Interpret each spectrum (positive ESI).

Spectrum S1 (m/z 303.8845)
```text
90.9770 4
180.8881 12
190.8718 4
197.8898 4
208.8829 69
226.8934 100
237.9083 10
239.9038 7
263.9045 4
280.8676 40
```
Likely inorganic or metal-containing ion. Retention time: 3.7 min.

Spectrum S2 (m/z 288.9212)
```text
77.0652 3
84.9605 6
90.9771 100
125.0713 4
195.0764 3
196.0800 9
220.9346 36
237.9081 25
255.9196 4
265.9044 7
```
Likely inorganic or metal-containing ion. Retention time: 3.7 min.

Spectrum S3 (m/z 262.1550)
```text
90.9771 46
100.0397 100 [C4H6NO2+]
118.0654 16 [C8H8N+]
130.0654 6 [C9H8N+]
157.0760 11 [C10H9N2+]
158.0602 12 [C10H8NO+]
175.0866 43 [C10H11N2O+ (C4H9NO lost)]
199.0858 5
217.0972 54 [C12H13N2O2+ (C2H7N lost)]
220.9339 4
```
Ion formula probably C14H20N3O2+. This ion alone may not settle the call. Retention time: 3.8 min.

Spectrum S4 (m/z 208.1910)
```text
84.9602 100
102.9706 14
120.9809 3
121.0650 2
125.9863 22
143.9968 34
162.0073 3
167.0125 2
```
Ion formula probably C10H26NO3+. This spectrum alone may not be enough to confirm it. Some main peaks are unassigned, so the spectrum may be mixed. Retention time: 3.8 min.

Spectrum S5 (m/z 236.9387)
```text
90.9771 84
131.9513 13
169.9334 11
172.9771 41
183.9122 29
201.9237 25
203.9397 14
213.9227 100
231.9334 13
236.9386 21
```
Likely inorganic or metal-containing ion. Retention time: 3.9 min.

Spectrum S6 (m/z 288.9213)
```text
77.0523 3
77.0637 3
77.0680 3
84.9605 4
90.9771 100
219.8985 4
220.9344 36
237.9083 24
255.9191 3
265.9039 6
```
Likely inorganic or metal-containing ion. Retention time: 4.0 min.

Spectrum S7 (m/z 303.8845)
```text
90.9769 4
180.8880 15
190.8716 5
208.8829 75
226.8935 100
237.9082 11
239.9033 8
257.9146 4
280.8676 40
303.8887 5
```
Likely inorganic or metal-containing ion. Retention time: 4.1 min.

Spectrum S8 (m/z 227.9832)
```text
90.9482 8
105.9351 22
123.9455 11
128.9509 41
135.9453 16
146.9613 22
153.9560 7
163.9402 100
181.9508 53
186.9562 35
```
Likely inorganic or metal-containing ion. Retention time: 4.3 min.

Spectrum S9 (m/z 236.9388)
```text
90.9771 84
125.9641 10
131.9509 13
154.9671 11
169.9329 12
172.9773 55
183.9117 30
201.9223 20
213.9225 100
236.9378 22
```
Likely inorganic or metal-containing ion. Retention time: 4.3 min.

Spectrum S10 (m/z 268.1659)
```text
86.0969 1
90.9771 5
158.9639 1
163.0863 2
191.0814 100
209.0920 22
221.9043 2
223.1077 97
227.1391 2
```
Neutral losses: C2H7N to 223.1077, C3H9N to 209.0920. Ranked ion formulas (unconfirmed): C13H22N3O3+, score 0.90. The first would be C13H21N3O3 as [M+H]+. If C13H22N3O3+: peaks explained: 223.1077 C11H15N2O3+, 209.0920 C10H13N2O3+, 191.0814 C10H11N2O2+. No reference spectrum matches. Retention time: 4.3 min.

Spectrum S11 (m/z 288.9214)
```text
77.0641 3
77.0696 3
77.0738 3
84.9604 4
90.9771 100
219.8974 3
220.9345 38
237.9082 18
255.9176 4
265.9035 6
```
Likely inorganic or metal-containing ion. Retention time: 4.4 min.

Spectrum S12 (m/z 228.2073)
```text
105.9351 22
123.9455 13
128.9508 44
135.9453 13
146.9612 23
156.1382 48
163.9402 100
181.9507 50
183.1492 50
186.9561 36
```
Likely inorganic or metal-containing ion. Retention time: 4.4 min.

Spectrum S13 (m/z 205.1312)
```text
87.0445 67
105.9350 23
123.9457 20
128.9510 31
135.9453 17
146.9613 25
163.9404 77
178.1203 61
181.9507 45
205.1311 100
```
Likely inorganic or metal-containing ion. A better scan would help confirm this. Retention time: 4.5 min.

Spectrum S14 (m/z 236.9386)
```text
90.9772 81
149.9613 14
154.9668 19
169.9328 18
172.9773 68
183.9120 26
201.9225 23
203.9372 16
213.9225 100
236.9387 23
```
Likely inorganic or metal-containing ion. Retention time: 4.6 min.

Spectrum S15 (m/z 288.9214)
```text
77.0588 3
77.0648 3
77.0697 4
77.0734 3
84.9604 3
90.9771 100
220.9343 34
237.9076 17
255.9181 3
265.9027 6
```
Likely inorganic or metal-containing ion. Retention time: 4.8 min.

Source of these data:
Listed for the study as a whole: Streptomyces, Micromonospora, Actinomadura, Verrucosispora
Acquired on: Q Exactive
Extract: ethyl acetate
Method: Q Exactive, C18, positive mode
Strain: PTE-046
Time: 7 days
Material: bacterial culture crude extract
Medium: medium A1
Dataset: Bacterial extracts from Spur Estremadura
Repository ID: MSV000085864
